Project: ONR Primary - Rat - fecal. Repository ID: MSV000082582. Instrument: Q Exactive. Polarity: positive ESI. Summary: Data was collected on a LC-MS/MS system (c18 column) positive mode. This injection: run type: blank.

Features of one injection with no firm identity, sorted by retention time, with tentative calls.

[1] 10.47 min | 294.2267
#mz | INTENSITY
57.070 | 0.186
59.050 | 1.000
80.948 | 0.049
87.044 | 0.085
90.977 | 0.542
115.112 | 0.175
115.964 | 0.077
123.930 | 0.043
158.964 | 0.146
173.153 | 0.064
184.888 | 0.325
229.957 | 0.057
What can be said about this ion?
Ion formula probably C14H32NO5+.
Annotated peaks: m/z 57.070 C4H9+; m/z 59.050 C3H7O+; m/z 87.044 C4H7O2+; m/z 115.112 C7H15O+ loss of C7H17NO4; m/z 173.153 C10H21O2+ loss of C4H11NO3

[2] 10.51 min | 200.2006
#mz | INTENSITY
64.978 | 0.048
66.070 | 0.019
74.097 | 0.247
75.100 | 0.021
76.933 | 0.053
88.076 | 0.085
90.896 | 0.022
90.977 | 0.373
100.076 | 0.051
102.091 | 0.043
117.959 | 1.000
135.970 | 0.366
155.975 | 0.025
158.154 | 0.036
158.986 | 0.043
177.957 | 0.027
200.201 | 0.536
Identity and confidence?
C12H26NO+; most likely C12H25NO as [M+H]+. No structure assigned. Some main peaks are unassigned, so the spectrum may be mixed.

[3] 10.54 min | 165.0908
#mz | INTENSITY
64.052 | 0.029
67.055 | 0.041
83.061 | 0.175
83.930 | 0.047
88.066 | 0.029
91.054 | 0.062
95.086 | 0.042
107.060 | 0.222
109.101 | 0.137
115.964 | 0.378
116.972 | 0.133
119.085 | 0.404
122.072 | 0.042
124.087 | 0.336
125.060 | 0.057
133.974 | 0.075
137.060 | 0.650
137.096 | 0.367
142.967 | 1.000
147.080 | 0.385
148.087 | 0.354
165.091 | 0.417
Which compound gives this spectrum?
C10H13O2+; most likely C10H12O2 as [M+H]+. No structure assigned.

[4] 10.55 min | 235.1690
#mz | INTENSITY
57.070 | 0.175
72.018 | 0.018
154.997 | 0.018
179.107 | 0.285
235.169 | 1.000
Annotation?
C15H23O2+; most likely C15H22O2 as [M+H]+. No structure assigned.
Annotated peaks: m/z 57.070 C4H9+ loss of C11H14O2; m/z 179.107 C11H15O2+ loss of C4H8; m/z 235.169 precursor
Chance of each structure for C15H22O2 [M+H]+: 26% 3,5-Ditert-butyl-4-hydroxybenzaldehyde, CC(C)(C)c1cc(C=O)cc(C(C)(C)C)c1O; 7% butan-2-yl 4-tert-butylbenzoate, CCC(C)OC(=O)c1ccc(C(C)(C)C)cc1; 7% 3,5-Di-tert-butylsalicylaldehyde, CC(C)(C)c1cc(C=O)c(O)c(C(C)(C)C)c1; 4% 2-methylpropyl 4-butylbenzoate, CCCCc1ccc(C(=O)OCC(C)C)cc1; 56% something else

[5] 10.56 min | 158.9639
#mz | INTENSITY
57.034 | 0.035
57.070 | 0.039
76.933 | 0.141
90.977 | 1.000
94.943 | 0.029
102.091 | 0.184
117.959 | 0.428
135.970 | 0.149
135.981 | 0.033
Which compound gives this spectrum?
Reads as inorganic or metal-containing ion.

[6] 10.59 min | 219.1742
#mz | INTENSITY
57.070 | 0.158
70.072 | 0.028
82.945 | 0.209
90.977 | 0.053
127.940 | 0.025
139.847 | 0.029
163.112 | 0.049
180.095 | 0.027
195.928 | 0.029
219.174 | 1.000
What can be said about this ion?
The ion is C15H23O+. This scan alone may not settle the call.

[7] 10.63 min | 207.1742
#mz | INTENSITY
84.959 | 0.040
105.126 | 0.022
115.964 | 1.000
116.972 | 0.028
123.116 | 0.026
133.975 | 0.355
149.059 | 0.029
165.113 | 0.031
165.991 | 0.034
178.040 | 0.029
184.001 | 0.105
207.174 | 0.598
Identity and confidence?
Ion formula probably C14H23O+. This spectrum alone may not be enough to confirm it. Some main peaks are unassigned, so the spectrum may be mixed.

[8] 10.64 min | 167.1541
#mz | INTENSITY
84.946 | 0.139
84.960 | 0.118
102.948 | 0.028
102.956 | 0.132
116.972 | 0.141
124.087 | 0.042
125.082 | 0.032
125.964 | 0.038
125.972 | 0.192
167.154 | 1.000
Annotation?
No confident match or formula.

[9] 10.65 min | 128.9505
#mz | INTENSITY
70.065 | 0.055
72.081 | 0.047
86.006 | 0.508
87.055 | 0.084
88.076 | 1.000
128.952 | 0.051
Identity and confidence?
Unknown.

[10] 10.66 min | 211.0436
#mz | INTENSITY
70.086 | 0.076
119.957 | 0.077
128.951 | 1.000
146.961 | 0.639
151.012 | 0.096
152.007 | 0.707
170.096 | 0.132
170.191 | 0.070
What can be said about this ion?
Reads as inorganic or metal-containing ion.

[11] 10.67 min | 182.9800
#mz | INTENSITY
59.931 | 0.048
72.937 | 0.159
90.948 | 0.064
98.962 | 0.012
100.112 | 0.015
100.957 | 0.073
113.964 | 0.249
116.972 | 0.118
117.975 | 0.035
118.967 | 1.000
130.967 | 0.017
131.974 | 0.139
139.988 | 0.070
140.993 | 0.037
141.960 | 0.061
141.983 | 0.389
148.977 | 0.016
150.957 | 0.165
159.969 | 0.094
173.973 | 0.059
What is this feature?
Reads as inorganic or metal-containing ion.

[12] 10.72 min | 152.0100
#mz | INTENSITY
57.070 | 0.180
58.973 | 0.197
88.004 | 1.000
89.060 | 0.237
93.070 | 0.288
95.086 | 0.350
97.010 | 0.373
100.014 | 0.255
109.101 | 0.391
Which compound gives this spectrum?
Unassigned.

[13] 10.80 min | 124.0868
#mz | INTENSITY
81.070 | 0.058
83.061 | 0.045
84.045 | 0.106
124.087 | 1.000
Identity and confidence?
The ion is C6H10N3+.

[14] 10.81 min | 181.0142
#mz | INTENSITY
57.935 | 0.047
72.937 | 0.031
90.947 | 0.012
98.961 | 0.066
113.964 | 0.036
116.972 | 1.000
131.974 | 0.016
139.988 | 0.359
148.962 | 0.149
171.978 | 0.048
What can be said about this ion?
Reads as inorganic or metal-containing ion.

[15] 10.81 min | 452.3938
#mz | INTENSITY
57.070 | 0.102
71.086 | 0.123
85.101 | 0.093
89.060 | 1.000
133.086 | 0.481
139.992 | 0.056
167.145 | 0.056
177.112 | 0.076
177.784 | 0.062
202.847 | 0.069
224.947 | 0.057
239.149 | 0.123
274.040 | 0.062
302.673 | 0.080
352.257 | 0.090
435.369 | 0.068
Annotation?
Tentatively CCCCCCCCCCCCCCOCCOCCOCCOCCOCCO or a related isomer (C24H50O6, [M+NH4]+). Likely class: Organooxygen compounds.
Annotated peaks: m/z 57.070 C4H9+; m/z 71.086 C5H11+; m/z 85.101 C6H13+; m/z 239.149 C10H23O6+; m/z 435.369 C24H51O6+ loss of NH3
Chance of each structure for C24H50O6 [M+NH4]+: 34% CCCCCCCCCCCCCCOCCOCCOCCOCCOCCO; 66% something else

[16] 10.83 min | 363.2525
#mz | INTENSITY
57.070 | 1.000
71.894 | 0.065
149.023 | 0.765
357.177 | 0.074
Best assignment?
[M+H]+ of C22H34O4; probably Diheptyl phthalate, CCCCCCCOC(=O)c1ccccc1C(=O)OCCCCCCC or a near isomer. Likely class: Benzene and substituted derivatives.
Annotated peaks: m/z 57.070 C4H9+; m/z 149.023 C8H5O3+
Chance of each structure for C22H34O4 [M+H]+: 26% Diisoheptyl phthalate, CC(C)CCCCOC(=O)c1ccccc1C(=O)OCCCCC(C)C; 15% Diheptyl phthalate, CCCCCCCOC(=O)c1ccccc1C(=O)OCCCCCCC; 59% something else

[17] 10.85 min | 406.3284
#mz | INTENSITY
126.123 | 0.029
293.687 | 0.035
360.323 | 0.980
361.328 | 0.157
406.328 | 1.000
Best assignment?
Ion formula probably C23H45NNaO3+. This scan alone may not settle the call.
Annotated peaks: m/z 360.323 C22H43NNaO+ loss of CH2O2; m/z 406.328 precursor
Chance of each structure for C23H45NO3 [M+Na]+: 4% 11-(dodecanoylamino)undecanoic acid, CCCCCCCCCCCC(=O)NCCCCCCCCCCC(=O)O; 4% Serinolamide A, CCCCCCCCCCCCCC=CCCC(=O)N(C)C(CO)COC; 92% something else

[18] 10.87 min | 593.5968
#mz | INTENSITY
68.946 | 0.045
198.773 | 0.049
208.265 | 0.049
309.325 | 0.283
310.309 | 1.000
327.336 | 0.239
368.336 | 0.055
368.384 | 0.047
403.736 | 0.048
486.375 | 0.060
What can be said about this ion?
Ion formula probably C38H77N2O2+. This spectrum alone may not be enough to confirm it.
Annotated peaks: m/z 310.309 C20H40NO+; m/z 327.336 C20H43N2O+
Chance of each structure for C38H76N2O2 [M+H]+: 39% CCCCCCCCCCCCCCCCCC(=O)NCCNC(=O)CCCCCCCCCCCCCCCCC; 61% something else

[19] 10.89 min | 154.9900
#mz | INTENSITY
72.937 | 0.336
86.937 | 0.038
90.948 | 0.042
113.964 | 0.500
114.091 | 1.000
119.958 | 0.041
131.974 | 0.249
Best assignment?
Reads as iron adduct ion (FeC4H7N2O+).
